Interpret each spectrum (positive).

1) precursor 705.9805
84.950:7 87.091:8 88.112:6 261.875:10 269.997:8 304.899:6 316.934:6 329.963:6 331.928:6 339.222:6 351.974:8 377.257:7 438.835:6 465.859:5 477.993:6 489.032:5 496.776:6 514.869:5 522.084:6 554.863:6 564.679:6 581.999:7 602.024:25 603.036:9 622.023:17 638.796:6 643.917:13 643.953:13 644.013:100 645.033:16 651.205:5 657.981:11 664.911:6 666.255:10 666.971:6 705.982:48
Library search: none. Formula: undetermined. Fragments with one fitting formula: 88.112 C5H14N+, 87.091 C4H11N2+. RT = 39 s

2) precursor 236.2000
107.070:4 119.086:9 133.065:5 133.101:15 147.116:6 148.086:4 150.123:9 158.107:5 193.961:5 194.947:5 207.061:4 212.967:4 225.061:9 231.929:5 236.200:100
Best ion formula, uncertain: C15H26NO+. This scan alone may not settle the call. RT = 119 s

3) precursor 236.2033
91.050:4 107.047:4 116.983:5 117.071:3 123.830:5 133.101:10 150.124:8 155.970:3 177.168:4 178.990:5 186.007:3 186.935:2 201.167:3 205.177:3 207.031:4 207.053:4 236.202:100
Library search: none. Formula: undetermined. Losses from the precursor: H2O + NH3 to 201.167. RT = 120 s

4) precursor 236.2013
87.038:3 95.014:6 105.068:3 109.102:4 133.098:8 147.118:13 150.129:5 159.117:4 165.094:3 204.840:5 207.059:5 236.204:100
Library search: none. Formula: undetermined. Fragments with one fitting formula: 109.102 C8H13+. RT = 142 s

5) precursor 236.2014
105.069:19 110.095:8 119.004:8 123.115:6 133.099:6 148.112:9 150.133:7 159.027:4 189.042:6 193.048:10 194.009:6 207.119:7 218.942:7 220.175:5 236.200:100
Best ion formula, uncertain: C15H26NO+. RT = 160 s

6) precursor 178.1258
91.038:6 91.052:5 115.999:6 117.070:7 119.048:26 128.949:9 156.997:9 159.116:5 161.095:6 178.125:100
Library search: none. Formula: undetermined. RT = 181 s

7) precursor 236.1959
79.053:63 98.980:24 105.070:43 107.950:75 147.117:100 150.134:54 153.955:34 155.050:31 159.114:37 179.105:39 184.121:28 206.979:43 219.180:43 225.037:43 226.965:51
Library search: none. Formula: undetermined. RT = 185 s

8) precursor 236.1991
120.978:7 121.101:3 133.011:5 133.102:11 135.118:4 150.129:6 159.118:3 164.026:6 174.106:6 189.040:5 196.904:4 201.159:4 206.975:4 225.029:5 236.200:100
Best ion formula, uncertain: C15H26NO+. This scan alone may not settle the call. RT = 192 s

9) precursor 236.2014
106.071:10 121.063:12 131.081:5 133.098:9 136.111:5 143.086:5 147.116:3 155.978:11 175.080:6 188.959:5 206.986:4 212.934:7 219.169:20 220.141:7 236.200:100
Composition C15H26NO+; not identified further. This scan alone may not settle the call. RT = 196 s

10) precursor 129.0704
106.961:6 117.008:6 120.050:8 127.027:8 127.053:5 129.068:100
Best ion formula, uncertain: C10H9+. This scan alone may not settle the call. RT = 215 s

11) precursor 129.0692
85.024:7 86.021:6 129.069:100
Best ion formula, uncertain: C10H9+. This scan alone may not settle the call. RT = 219 s

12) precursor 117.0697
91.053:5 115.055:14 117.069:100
Best ion formula, uncertain: C9H9+. This scan alone may not settle the call. RT = 223 s

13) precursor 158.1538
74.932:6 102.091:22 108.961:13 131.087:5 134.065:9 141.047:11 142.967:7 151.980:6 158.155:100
Ion C9H20NO+, likely [M+H]+ of C9H19NO; structure open. RT = 264 s

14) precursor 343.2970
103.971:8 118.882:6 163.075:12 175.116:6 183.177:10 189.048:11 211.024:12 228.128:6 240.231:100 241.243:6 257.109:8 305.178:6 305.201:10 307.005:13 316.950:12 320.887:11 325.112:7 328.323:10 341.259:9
Best ion formula, uncertain: C19H39N2O3+. RT = 281 s.
Fragment ions: 163.075 = C10H11O2+; 240.231 = C15H30NO+

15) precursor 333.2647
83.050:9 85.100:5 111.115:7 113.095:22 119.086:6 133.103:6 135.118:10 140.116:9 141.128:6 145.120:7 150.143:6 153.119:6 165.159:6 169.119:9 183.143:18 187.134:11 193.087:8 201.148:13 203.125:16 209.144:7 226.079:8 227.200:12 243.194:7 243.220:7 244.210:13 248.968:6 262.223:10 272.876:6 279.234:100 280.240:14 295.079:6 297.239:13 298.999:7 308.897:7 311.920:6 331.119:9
Composition C18H37O5+; not identified further. This scan alone may not settle the call. RT = 287 s

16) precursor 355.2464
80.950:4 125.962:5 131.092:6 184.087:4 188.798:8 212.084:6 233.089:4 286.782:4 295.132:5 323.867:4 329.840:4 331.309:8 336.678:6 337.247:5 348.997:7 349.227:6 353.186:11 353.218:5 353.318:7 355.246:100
Best ion formula, uncertain: C18H36NaO5+. Another ion of the same compound would help confirm this. RT = 288 s

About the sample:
Acquired on: maXis
Study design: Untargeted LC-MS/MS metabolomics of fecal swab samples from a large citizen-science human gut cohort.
Run type: blank
Dataset: AmericanGut3K dataset
